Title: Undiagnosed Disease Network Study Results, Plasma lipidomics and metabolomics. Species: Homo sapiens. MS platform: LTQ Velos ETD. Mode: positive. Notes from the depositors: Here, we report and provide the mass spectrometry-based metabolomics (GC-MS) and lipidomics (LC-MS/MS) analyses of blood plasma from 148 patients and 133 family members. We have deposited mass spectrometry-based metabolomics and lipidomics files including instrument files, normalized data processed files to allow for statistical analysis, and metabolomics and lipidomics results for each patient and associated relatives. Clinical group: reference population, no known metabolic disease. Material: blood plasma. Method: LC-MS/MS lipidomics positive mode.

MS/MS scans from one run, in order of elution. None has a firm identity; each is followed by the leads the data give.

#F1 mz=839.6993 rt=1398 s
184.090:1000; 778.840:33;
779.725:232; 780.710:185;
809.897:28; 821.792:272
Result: Ion formula C49H96N2O6P+; adduct and structure open. A better scan would help confirm this.

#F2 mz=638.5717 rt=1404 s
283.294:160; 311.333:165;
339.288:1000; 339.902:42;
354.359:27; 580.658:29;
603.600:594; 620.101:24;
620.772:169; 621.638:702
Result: Best ion formula, uncertain: C39H76NO5+. Some main peaks are unassigned, so the spectrum may be mixed.

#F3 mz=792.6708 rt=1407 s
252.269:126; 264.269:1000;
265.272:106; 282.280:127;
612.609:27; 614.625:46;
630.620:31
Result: Peaks explained: 614.625 C42H80NO+, 282.280 C18H36NO+, 264.269 C18H34N+, 252.269 C17H34N+. Probably HexCer 42:2;O2, C48H91NO8, as [M+H-H2O]+. Estimated probability 0.82.

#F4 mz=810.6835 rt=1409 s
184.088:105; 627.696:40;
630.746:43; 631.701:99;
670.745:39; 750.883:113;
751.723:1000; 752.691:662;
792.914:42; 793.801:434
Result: Ion formula C48H92NO8+; adduct and structure open. A better scan would help confirm this. Some main peaks are unassigned, so the spectrum may be mixed.

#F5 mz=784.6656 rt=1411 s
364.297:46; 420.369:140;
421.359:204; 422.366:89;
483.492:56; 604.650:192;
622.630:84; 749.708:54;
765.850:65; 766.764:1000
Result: Ion formula C46H90NO8+; adduct and structure open. A better scan would help confirm this. Some main peaks are unassigned, so the spectrum may be mixed.

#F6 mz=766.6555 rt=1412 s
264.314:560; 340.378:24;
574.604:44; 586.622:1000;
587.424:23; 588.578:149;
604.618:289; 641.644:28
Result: Ion formula C46H88NO7+; adduct and structure open. A better scan would help confirm this.

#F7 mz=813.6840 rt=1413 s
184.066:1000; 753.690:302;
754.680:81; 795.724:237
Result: Best ion formula, uncertain: C47H94N2O6P+. Estimated probability 0.55.

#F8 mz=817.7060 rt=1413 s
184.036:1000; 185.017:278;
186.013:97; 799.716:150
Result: Best ion formula, uncertain: C47H96N2O6P+. The selected precursor is its M+2 isotope peak.

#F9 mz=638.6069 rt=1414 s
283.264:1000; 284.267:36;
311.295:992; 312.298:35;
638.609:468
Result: Best ion formula, uncertain: C40H80NO4+. Estimated probability 0.84.

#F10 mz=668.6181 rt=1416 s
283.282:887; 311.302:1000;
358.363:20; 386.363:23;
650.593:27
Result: Best ion formula, uncertain: C41H82NO5+. A better scan would help confirm this. Some main peaks are unassigned, so the spectrum may be mixed.

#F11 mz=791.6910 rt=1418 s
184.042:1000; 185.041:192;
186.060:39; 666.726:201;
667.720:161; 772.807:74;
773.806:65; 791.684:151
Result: Best ion formula, uncertain: C45H94N2O6P+. The selected precursor is its M+2 isotope peak.

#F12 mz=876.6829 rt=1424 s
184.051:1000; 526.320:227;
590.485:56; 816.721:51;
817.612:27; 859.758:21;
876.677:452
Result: Best ion formula, uncertain: C52H95NO7P+. A better scan would help confirm this.

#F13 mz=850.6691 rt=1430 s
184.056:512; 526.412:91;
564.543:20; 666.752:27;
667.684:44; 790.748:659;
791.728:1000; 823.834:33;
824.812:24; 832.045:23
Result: Best ion formula, uncertain: C50H93NO7P+. A better scan would help confirm this. Some main peaks are unassigned, so the spectrum may be mixed.

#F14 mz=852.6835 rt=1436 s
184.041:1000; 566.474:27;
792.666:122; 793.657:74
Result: Precursor loses C2H4O2 to 792.666. Best ion formula, uncertain: C50H95NO7P+. A better scan would help confirm this.

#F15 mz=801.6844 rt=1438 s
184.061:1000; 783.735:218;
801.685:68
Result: Best ion formula, uncertain: C46H94N2O6P+.
